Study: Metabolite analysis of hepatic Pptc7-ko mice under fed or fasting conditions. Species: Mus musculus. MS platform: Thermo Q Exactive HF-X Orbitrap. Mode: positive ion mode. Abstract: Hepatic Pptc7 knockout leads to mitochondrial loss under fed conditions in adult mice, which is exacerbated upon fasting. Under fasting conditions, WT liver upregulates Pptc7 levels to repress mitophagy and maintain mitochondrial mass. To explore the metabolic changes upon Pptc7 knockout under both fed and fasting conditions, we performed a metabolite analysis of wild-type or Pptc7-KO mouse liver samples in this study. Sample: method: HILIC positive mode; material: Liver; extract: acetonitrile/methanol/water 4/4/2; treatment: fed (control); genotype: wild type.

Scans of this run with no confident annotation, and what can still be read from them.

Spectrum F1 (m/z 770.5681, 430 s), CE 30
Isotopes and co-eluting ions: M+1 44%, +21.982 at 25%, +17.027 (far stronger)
86.097   7 C5H12N+, 184.073   100 C5H15NO4P+
Result: Ion formula probably C43H81NO8P+.

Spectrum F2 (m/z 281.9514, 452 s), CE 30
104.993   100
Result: Likely salt cluster ion: C4H8NO6PNa2K+.

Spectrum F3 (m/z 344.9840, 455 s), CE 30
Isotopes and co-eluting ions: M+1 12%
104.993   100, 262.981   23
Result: Tentative formulas, best first: C7H7N4NaO9P+ (score 0.14, explains 75%). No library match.

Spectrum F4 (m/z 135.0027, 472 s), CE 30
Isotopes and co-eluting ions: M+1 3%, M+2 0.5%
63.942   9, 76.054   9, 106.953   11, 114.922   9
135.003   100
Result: Likely inorganic or metal-containing ion.

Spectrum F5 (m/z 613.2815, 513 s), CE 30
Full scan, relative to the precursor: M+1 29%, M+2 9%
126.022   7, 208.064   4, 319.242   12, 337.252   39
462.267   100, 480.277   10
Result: Composition C26H49N2O10S2+; not identified further.

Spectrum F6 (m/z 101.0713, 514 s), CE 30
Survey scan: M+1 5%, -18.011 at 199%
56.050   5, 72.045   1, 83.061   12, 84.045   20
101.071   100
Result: Neutral losses: NH3 to 84.045, H2O to 83.061, CH3NO to 56.050. Formula: undetermined. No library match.

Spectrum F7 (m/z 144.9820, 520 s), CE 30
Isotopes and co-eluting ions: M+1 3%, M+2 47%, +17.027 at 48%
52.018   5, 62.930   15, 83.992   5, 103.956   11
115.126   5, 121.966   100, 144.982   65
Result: Likely inorganic or metal-containing ion.

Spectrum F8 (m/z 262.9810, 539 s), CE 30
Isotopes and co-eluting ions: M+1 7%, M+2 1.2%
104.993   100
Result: Tentative formulas, best first: C5H4N4O7P+ (score 0.19, explains 55%). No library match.

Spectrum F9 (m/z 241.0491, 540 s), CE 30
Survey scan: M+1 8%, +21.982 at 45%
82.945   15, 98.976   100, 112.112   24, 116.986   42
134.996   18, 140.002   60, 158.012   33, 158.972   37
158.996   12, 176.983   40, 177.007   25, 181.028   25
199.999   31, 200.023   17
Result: Neutral losses: C2H4O2 to 181.028. Formula: undetermined. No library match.

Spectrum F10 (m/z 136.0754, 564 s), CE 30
72.081   29, 73.085   8, 74.088   5, 90.092   20
91.055   100 C7H7+, 91.095   9, 92.096   14, 92.099   5
119.035   9, 119.049   60 C8H7O+, 136.076   87 precursor
Result: Composition C8H10NO+; not identified further. A better scan would help confirm this. The spectrum may be mixed.

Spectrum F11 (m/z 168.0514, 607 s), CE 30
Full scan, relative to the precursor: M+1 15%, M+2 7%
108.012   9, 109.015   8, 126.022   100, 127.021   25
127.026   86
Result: Composition C4H11N2O3S+; not identified further. The selected precursor is its M+1 isotope peak.

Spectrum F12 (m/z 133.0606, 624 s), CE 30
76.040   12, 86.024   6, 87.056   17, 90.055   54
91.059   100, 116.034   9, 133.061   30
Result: Composition C4H9N2O3+; not identified further. The spectrum may be mixed.

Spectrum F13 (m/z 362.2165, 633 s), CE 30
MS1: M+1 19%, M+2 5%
60.081   18 C3H10N+, 85.029   25 C4H5O2+, 95.086   19 C7H11+, 137.096   17 C9H13O+
139.075   11 C8H11O2+, 144.102   7 C7H14NO2+, 155.106   16 C9H15O2+, 165.091   65 C10H13O2+
183.101   24 C10H15O3+, 201.112   20 C10H17O4+, 239.127   65, 267.122   6 C14H19O5+
285.133   6 C14H21O6+, 362.217   100 precursor
Result: Composition C17H32NO7+; not identified further. Class: Fatty Acyls.

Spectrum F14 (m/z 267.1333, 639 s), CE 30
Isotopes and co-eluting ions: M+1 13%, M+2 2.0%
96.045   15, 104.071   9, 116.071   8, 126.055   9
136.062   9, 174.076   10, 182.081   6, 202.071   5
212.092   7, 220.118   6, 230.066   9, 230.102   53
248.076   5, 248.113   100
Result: Composition C13H19N2O4+; not identified further. A better scan would help confirm this. Much of the strong signal is not assigned to this ion.

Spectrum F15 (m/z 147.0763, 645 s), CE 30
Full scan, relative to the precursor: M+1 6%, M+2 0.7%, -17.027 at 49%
56.055   6, 63.019   6, 84.045   79 C4H6NO+, 130.050   100 C5H8NO3+
147.076   10 precursor
Result: C5H11N2O3+; most likely C5H10N2O3 as [M+H]+. No structure assigned. Class: Carboxylic acids and derivatives.
Ranked candidates for C5H10N2O3 [M+H]+: Glutamine, NC(=O)CCC(N)C(=O)O: 38% | not listed: 62%

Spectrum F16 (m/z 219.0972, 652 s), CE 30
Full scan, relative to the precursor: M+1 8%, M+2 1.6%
84.045   40 C4H6NO+, 90.055   100 C3H8NO2+, 130.050   52 C5H8NO3+, 156.065   50 C7H10NO3+
202.071   38 C8H12NO5+, 219.097   15 precursor
Result: Likely gamma-glutamyl-beta-alanine, NC(CCC(=O)NCCC(=O)O)C(=O)O (C8H14N2O5, [M+H]+). Class: Carboxylic acids and derivatives.
Ranked candidates for C8H14N2O5 [M+H]+: gamma-glutamyl-beta-alanine, NC(CCC(=O)NCCC(=O)O)C(=O)O: 78% | CC(NC(=O)CCC(N)C(=O)O)C(=O)O: 4% | not listed: 18%

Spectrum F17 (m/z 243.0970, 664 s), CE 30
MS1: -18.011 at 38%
81.034   8 C5H5O+, 85.029   10 C4H5O2+, 105.111   10, 110.072   43
112.076   14, 122.060   14 C7H8NO+, 124.076   70 C7H10NO+, 140.016   9
140.070   100 C7H10NO2+, 142.050   26 C6H8NO3+, 158.081   19 C7H12NO3+, 225.087   27 C10H13N2O4+
225.098   9, 243.097   15 precursor
Result: Ion formula probably C10H15N2O5+.

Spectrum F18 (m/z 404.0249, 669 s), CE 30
97.029   8 C5H5O2+, 112.051   100 C4H6N3O+, 250.962   6 C5H5N2O6P2+, 266.969   9
268.973   6 C5H7N2O7P2+, 289.985   4, 381.000   7
Result: [M+H]+ of C9H15N3O11P2; probably Cytidine 5'-diphosphate, N=c1ccn(C2OC(COP(=O)(O)OP(=O)(O)O)C(O)C2O)c(O)n1 or a near isomer.
Ranked candidates for C9H15N3O11P2 [M+H]+: Cytidine 5'-diphosphate, N=c1ccn(C2OC(COP(=O)(O)OP(=O)(O)O)C(O)C2O)c(O)n1: 34% | Nc1nc(=O)ccn1C1OC(COP(=O)(O)OP(=O)(O)O)C(O)C1O: 3% | not listed: 63%

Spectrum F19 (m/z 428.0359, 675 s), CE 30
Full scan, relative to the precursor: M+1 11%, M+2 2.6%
136.062   100 C5H6N5+, 348.070   9 C10H15N5O7P+
Result: [M+H]+ of C10H15N5O10P2; best candidate, uncertain: Adenosine 5'-diphosphate, Nc1ncnc2c1ncn2C1OC(COP(=O)(O)OP(=O)(O)O)C(O)C1O. Class: Purine nucleotides.
Ranked candidates for C10H15N5O10P2 [M+H]+: Adenosine 5'-diphosphate, Nc1ncnc2c1ncn2C1OC(COP(=O)(O)OP(=O)(O)O)C(O)C1O: 69% | Adenosine 3',5'-diphosphate, Nc1ncnc2c1ncn2C1OC(COP(=O)(O)O)C(OP(=O)(O)O)C1O: 5% | not listed: 26%

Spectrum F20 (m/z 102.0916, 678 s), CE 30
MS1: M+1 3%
58.066   24 C3H8N+, 59.074   39, 102.092   100 precursor
Result: [M]+ of C5H12NO; probably Glycine betaine aldehyde, C[N+](C)(C)CC=O or a near isomer.
Ranked candidates for C5H12NO [M]+: Glycine betaine aldehyde, C[N+](C)(C)CC=O: 42% | not listed: 58%

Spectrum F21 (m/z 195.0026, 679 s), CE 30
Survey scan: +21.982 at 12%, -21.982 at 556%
89.060   3, 115.037   10 C3H8NaO3+, 120.966   2 H3NaO4P+, 133.086   1
176.992   7 C3H7NaO5P+, 195.003   100 precursor
Result: Ion formula probably C3H9NaO6P+. May be an in-source fragment.

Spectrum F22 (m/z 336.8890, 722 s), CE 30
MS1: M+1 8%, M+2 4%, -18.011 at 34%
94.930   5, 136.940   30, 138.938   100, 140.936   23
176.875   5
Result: Likely inorganic or metal-containing ion.

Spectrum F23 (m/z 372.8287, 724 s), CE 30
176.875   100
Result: Likely inorganic or metal-containing ion.

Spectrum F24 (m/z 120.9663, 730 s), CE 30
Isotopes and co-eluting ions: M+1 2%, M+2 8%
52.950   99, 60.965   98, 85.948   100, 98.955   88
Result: Likely inorganic or metal-containing ion.

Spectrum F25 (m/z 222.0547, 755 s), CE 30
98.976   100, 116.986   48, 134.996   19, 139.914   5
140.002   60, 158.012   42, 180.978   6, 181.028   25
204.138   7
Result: Likely calcium adduct ion: CaC8H12N3O2+.

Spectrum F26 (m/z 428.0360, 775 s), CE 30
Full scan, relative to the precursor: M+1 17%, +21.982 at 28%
136.062   100 C5H6N5+, 348.069   8
Result: [M+H]+ of C10H15N5O10P2; best candidate, uncertain: Adenosine 5'-diphosphate, Nc1ncnc2c1ncn2C1OC(COP(=O)(O)OP(=O)(O)O)C(O)C1O. Class: Purine nucleotides.
Ranked candidates for C10H15N5O10P2 [M+H]+: Adenosine 5'-diphosphate, Nc1ncnc2c1ncn2C1OC(COP(=O)(O)OP(=O)(O)O)C(O)C1O: 69% | Adenosine 3',5'-diphosphate, Nc1ncnc2c1ncn2C1OC(COP(=O)(O)O)C(OP(=O)(O)O)C1O: 5% | not listed: 26%

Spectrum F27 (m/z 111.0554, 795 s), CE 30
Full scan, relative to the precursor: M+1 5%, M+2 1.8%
56.050   2 C3H6N+, 70.066   14, 82.053   26, 83.061   46 C4H7N2+
84.064   3, 94.048   3, 94.065   4, 96.068   2
111.055   100 precursor
Result: Likely Imidazole-4-acetaldehyde, O=CCc1c[nH]cn1 (C5H6N2O, [M+H]+). Class: Azoles.
Ranked candidates for C5H6N2O [M+H]+: Imidazole-4-acetaldehyde, O=CCc1c[nH]cn1: 71% | not listed: 29%

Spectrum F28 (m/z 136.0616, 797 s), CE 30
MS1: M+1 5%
94.041   1 C4H4N3+, 119.035   3 C5H3N4+, 136.062   100 precursor
Result: Composition C5H6N5+; not identified further.

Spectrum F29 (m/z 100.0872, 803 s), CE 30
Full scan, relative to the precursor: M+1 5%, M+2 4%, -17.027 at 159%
56.050   10 C3H6N+, 83.061   100 C4H7N2+, 100.087   61 precursor
Result: C4H10N3+; most likely C4H9N3 as [M+H]+. No structure assigned.
